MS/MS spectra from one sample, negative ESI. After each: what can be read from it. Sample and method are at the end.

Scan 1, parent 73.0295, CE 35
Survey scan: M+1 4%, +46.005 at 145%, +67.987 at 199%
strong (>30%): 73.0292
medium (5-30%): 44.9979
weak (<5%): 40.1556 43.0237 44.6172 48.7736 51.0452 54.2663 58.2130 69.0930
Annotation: The ion is C3H5O2-. RT 59 s.

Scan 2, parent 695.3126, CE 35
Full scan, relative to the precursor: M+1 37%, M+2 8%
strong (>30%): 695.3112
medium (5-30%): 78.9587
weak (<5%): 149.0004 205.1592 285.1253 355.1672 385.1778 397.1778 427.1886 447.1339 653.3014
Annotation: Losses from the precursor: C2H2O to 653.3014. Tentative formulas, best first: C35H53O10P2-, score 0.80. Top candidate: [M-H]- of C35H54O10P2. Under C35H53O10P2-: fragments: 653.3014 C33H51O9P2-, 447.1339 C19H29O8P2-, 427.1886 C21H32O7P-, 397.1778 C20H30O6P-, 385.1778 C19H30O6P-, 285.1253 C14H22O4P-, 205.1592 C14H21O-, 78.9587 O3P-. RT 59 s.

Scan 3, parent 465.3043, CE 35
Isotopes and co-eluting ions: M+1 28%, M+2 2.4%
strong (>30%): 96.9597 [HO4S-] 465.3033 [C27H45O4S- precursor]
Annotation: Likely cholesterol sulfate, CC(C)CCCC(C)C1CCC2C3CC=C4CC(OS(=O)(=O)O)CCC4(C)C3CCC12C or a close isomer (C27H46O4S, [M-H]-). Likely class: Steroids and steroid derivatives. This scan alone may not settle the call. RT 58 s.
Possible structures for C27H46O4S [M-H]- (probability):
- cholesterol sulfate, CC(C)CCCC(C)C1CCC2C3CC=C4CC(OS(=O)(=O)O)CCC4(C)C3CCC12C, p=0.42
- not listed, p=0.58

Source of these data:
Organism: Homo sapiens
Acquired on: Thermo Orbitrap Fusion Lumos Tribrid
Preparation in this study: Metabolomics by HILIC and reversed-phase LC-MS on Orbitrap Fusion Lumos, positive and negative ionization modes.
Sample metadata: treatment: rapamycin (mTOR inhibitor); material: CAR-T cells; method: HILIC negative mode; health: leukemia, short-term responder to CD19 CAR T therapy
Dataset: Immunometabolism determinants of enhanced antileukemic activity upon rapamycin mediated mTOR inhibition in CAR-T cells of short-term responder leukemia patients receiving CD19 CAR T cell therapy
